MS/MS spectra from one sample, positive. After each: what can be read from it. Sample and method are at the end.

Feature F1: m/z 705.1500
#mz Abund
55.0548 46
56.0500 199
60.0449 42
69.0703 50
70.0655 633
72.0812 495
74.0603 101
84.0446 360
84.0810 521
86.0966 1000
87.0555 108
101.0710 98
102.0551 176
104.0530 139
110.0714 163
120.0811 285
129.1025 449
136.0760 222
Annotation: Low-mass fragments fit 136.0760 C8H10NO+, 129.1025 C6H13N2O+, 120.0811 C8H10N+, 110.0714 C5H8N3+, 102.0551 C4H8NO2+, 101.0710 C4H9N2O+, 87.0555 C3H7N2O+, 86.0966 C5H12N+, 84.0810 C5H10N+, 84.0446 C4H6NO+, 74.0603 C3H8NO+, 72.0812 C4H10N+, 70.0655 C4H8N+, 56.0500 C3H6N+. Commonly read as 136.0760 (tyrosine immonium), 120.0811 (phenylalanine immonium), 110.0714 (histidine immonium), though other structures fit. Formula: undetermined. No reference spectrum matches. Elutes at 268 s.

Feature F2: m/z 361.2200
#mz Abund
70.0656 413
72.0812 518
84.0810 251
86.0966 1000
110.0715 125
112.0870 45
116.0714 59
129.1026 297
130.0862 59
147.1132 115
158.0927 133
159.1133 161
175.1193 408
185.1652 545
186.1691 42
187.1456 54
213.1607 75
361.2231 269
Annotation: Low-mass fragments fit 159.1133 C7H15N2O2+, 158.0927 C6H12N3O2+, 147.1132 C6H15N2O2+, 130.0862 C6H12NO2+, 129.1026 C6H13N2O+, 110.0715 C5H8N3+, 86.0966 C5H12N+, 84.0810 C5H10N+, 72.0812 C4H10N+, 70.0656 C4H8N+. Commonly read as 86.0966 (leucine or isoleucine immonium), 84.0810 (lysine or pipecolate immonium), 70.0656 (proline immonium), though other structures fit. Ranked ion formulas (unconfirmed): C14H29N6O5+ 0.10. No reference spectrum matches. Elutes at 38 s.

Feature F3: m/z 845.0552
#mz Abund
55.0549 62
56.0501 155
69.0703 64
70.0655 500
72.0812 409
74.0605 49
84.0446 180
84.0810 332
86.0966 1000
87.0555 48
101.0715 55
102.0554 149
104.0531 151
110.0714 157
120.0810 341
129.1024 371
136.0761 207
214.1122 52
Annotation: Low-mass fragments fit 136.0761 C8H10NO+, 129.1024 C6H13N2O+, 120.0810 C8H10N+, 110.0714 C5H8N3+, 102.0554 C4H8NO2+, 101.0715 C4H9N2O+, 86.0966 C5H12N+, 84.0810 C5H10N+, 84.0446 C4H6NO+, 72.0812 C4H10N+, 70.0655 C4H8N+, 69.0703 C5H9+, 56.0501 C3H6N+. Commonly read as 136.0761 (tyrosine immonium), 120.0810 (phenylalanine immonium), 110.0714 (histidine immonium), though other structures fit. Formula: undetermined. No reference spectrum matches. Elutes at 313 s.

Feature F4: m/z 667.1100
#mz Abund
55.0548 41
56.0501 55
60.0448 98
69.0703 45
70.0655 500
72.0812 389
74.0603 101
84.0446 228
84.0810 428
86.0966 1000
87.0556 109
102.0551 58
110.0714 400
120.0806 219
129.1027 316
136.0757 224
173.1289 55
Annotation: Low-mass fragments fit 173.1289 C8H17N2O2+, 136.0757 C8H10NO+, 129.1027 C6H13N2O+, 120.0806 C8H10N+, 110.0714 C5H8N3+, 102.0551 C4H8NO2+, 87.0556 C3H7N2O+, 86.0966 C5H12N+, 84.0810 C5H10N+, 84.0446 C4H6NO+, 74.0603 C3H8NO+, 72.0812 C4H10N+, 70.0655 C4H8N+, 60.0448 C2H6NO+, 56.0501 C3H6N+. Commonly read as 136.0757 (tyrosine immonium), 120.0806 (phenylalanine immonium), 110.0714 (histidine immonium), though other structures fit. Formula: undetermined. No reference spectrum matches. Elutes at 250 s.

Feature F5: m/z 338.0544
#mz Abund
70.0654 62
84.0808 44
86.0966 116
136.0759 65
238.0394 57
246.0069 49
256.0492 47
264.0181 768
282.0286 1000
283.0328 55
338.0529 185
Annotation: Low-mass fragments fit 136.0759 C8H10NO+, 86.0966 C5H12N+, 70.0654 C4H8N+. Ranked ion formulas (unconfirmed): C11H16NO9S+ 0.16. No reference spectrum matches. Elutes at 96 s.

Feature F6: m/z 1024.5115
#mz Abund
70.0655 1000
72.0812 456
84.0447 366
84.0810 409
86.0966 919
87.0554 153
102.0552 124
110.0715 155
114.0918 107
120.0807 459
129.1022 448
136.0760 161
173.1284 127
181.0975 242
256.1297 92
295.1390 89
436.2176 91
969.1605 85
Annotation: Low-mass fragments fit 173.1284 C8H17N2O2+, 136.0760 C8H10NO+, 129.1022 C6H13N2O+, 120.0807 C8H10N+, 114.0918 C6H12NO+, 110.0715 C5H8N3+, 102.0552 C4H8NO2+, 87.0554 C3H7N2O+, 86.0966 C5H12N+, 84.0810 C5H10N+, 84.0447 C4H6NO+, 72.0812 C4H10N+, 70.0655 C4H8N+. Commonly read as 136.0760 (tyrosine immonium), 120.0807 (phenylalanine immonium), 110.0715 (histidine immonium), though other structures fit. Formula: undetermined. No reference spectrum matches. Elutes at 258 s.

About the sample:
Sample origin: Mus musculus
Instrument: Q Exactive
Sample metadata: method: reverse phase C18, positive ESI, Q Exactive; extract: methanol-water (1:1)
Project: ABX 3D Mouse Plates 1-16
MassIVE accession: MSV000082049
